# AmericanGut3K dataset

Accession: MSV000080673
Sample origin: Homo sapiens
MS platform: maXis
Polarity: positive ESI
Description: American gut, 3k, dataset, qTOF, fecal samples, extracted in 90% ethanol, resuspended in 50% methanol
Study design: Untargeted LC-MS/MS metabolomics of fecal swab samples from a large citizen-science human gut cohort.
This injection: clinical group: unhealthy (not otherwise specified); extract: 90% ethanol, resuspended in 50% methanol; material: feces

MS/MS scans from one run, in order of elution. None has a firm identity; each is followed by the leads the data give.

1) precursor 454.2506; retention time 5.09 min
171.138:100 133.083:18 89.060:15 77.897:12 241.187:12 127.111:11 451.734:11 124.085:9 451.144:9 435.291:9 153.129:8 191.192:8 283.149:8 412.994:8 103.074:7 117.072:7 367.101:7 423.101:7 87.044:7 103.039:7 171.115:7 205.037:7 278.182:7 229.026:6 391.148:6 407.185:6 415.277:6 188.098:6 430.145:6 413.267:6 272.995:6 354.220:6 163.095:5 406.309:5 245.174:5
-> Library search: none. Formula: undetermined. Small ions: 171.138 C10H19O2+, 103.039 C4H7O3+, 89.060 C4H9O2+, 87.044 C4H7O2+.

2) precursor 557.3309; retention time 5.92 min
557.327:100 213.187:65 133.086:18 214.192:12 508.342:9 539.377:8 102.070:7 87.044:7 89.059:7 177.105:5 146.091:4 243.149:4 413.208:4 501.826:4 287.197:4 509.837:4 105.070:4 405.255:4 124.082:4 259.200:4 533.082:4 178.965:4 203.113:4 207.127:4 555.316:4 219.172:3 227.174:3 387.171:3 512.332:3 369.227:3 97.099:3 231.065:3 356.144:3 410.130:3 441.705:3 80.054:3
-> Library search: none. Formula: undetermined. Small ions: 146.091 C5H12N3O2+, 105.070 C8H9+, 89.059 C4H9O2+, 87.044 C4H7O2+.

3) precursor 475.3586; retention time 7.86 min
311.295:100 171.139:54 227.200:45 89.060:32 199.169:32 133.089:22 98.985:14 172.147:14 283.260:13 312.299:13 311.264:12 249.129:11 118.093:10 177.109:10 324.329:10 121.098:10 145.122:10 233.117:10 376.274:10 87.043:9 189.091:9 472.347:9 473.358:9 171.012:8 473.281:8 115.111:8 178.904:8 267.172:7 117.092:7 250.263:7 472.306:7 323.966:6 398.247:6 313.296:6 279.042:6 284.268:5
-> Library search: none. Formula: undetermined. Small ions: 89.060 C4H9O2+, 87.043 C4H7O2+.

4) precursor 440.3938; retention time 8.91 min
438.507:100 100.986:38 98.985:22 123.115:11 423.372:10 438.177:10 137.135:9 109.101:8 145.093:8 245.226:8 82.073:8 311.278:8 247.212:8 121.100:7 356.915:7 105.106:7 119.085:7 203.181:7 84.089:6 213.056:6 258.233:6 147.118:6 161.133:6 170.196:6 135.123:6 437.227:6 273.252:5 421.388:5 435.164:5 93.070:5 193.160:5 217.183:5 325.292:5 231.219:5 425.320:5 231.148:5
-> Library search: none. Formula: undetermined. Small ions: 161.133 C12H17+, 121.100 C9H13+, 119.085 C9H11+, 109.101 C8H13+, 93.070 C7H9+.
